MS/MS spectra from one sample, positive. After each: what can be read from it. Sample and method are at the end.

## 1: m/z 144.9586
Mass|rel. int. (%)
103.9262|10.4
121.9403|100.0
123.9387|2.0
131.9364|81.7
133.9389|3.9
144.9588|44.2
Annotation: Reads as inorganic or metal-containing ion. (p = 0.80). Eluted at 515 s.

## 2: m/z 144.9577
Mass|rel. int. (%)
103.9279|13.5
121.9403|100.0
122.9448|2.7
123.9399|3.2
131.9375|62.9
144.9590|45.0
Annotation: Reads as inorganic or metal-containing ion. (p = 0.80). Eluted at 518 s.

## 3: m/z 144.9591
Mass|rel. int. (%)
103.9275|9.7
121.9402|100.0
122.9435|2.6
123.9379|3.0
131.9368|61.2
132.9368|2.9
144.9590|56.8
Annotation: Reads as inorganic or metal-containing ion. (p = 0.80). Eluted at 521 s.

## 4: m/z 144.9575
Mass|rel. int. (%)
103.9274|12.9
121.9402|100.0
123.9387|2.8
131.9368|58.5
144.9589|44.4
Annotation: Reads as inorganic or metal-containing ion. (p = 0.80). Eluted at 523 s.

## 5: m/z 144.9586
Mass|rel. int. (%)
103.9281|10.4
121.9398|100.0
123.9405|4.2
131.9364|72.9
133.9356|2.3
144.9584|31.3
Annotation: Reads as inorganic or metal-containing ion. (p = 0.80). Eluted at 529 s.

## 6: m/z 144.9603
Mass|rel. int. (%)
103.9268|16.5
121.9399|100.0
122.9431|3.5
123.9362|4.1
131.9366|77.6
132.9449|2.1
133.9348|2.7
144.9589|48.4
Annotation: Reads as inorganic or metal-containing ion. (p = 0.80). Eluted at 532 s.

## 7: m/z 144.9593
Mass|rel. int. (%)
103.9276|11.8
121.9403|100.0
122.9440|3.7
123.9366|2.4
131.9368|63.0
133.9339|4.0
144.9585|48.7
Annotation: Reads as inorganic or metal-containing ion. (p = 0.80). Eluted at 533 s.

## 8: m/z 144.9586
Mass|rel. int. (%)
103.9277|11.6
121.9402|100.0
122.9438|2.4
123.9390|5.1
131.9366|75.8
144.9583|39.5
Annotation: Reads as inorganic or metal-containing ion. (p = 0.80). Eluted at 535 s.

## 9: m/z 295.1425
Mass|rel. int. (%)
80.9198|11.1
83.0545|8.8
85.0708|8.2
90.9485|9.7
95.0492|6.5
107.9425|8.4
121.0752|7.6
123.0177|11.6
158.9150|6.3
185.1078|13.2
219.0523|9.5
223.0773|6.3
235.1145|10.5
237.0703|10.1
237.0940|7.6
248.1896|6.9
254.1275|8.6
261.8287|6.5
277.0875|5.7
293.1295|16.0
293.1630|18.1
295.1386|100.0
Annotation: No annotation. Eluted at 536 s.

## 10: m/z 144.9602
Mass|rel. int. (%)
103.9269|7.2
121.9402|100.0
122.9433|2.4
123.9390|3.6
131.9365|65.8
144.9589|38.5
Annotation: Reads as inorganic or metal-containing ion. (p = 0.80). Eluted at 538 s.

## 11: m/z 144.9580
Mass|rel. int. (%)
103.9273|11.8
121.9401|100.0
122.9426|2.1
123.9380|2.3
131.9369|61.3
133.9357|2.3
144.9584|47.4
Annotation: Reads as inorganic or metal-containing ion. (p = 0.80). Eluted at 539 s.

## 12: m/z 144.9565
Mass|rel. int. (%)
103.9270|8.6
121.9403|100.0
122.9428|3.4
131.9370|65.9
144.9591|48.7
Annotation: Reads as inorganic or metal-containing ion. (p = 0.80). Eluted at 544 s.

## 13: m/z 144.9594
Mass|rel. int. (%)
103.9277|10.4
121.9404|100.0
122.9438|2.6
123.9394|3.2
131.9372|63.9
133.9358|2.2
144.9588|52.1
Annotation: Reads as inorganic or metal-containing ion. (p = 0.80). Eluted at 549 s.

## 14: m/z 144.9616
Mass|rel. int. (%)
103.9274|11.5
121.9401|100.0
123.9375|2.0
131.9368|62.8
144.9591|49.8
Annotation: Reads as inorganic or metal-containing ion. (p = 0.80). Eluted at 550 s.

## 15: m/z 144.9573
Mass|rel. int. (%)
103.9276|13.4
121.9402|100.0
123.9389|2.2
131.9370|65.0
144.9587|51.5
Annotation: Reads as inorganic or metal-containing ion. (p = 0.80). Eluted at 551 s.

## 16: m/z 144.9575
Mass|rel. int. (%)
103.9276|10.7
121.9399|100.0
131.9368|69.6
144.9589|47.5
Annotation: Reads as inorganic or metal-containing ion. (p = 0.80). Eluted at 554 s.

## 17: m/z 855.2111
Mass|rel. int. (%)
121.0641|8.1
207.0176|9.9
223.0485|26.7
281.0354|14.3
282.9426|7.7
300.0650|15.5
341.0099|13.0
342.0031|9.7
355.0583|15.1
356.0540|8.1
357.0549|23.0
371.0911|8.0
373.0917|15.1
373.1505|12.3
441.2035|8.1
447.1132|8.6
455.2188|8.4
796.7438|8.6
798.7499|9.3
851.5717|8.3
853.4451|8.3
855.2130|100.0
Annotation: Tentative composition C42H40NaO18+. A better scan would help confirm this. (p = 0.74). Eluted at 554 s.
Peak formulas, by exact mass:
121.0641 = C8H9O+
282.9426 = C2H3O16+
356.0540 = C18H12O8+•
371.0911 = C23H15O5+
373.0917 = C19H17O8+
373.1505 = C17H25O9+
441.2035 = C27H30NaO4+
455.2188 = C28H32NaO4+
855.2130 = precursor

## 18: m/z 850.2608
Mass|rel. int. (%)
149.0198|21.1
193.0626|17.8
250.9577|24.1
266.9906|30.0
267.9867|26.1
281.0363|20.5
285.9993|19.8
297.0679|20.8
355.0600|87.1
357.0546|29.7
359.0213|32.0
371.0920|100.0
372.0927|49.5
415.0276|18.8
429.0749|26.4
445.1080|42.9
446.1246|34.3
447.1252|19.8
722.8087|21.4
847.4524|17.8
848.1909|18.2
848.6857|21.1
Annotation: Tentative composition C42H44NO18+. Another ion of the same compound would help confirm this. (p = 0.73). Eluted at 554 s.
Peak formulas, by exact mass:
281.0363 = C5H13O13+
371.0920 = C23H15O5+
415.0276 = C19H11O11+
445.1080 = C29H17O5+
446.1246 = C25H20NO7+

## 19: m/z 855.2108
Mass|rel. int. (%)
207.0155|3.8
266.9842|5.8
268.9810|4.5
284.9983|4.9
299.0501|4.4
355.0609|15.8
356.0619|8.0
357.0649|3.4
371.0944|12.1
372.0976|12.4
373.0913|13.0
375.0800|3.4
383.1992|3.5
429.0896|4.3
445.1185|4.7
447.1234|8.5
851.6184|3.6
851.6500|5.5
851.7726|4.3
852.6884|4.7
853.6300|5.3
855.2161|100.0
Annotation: Tentative composition C42H40NaO18+. A better scan would help confirm this. (p = 0.76). Eluted at 554 s.
Peak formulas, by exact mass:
266.9842 = C3H7O14+
371.0944 = C14H20NaO10+
447.1234 = C29H19O5+
855.2161 = precursor

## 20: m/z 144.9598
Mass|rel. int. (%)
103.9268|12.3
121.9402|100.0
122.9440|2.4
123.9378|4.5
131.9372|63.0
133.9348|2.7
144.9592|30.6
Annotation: Reads as inorganic or metal-containing ion. (p = 0.80). Eluted at 554 s.

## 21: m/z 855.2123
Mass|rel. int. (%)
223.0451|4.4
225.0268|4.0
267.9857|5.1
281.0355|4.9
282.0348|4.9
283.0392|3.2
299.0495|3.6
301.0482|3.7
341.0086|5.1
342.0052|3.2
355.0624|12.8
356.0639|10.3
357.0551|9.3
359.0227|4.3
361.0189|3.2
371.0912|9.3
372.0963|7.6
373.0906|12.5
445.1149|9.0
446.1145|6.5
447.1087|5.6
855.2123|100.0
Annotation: Tentative composition C42H40NaO18+. A better scan would help confirm this. (p = 0.76). Eluted at 555 s.
Peak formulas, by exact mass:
223.0451 = C7H11O8+
282.0348 = C10H11NaO8+•
355.0624 = C13H16NaO10+
361.0189 = C16H9O10+
371.0912 = C23H15O5+
372.0963 = C21H17NaO5+•
855.2123 = precursor

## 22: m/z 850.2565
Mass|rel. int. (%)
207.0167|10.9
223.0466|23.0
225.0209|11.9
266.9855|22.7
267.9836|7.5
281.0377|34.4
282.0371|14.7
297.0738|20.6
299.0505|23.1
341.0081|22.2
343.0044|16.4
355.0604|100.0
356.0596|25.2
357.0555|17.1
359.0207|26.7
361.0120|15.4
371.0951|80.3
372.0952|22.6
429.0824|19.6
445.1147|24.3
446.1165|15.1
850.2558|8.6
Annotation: Tentative composition C42H44NO18+. Another ion of the same compound would help confirm this. (p = 0.73). Eluted at 555 s.
Peak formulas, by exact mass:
207.0167 = C9H5NO5+•
223.0466 = C10H9NO5+•
266.9855 = C6H5NO11+•
282.0371 = C12H10O8+•
356.0596 = C14H14NO10+
429.0824 = C21H17O10+
445.1147 = C22H21O10+
850.2558 = precursor

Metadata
Mass spectrometer: maXis
Study design: Evaluation of a fecal sampling kit by LC-MS, comparing swab storage solutions of 95% versus 100% ethanol. Kit components (swabs, solutions) and solvents were run as blanks alongside human fecal swab samples.
Run type: blank
Data set: 20200205 FecalKit LCMS Evaluation
Keywords: fecal, swabs
MassIVE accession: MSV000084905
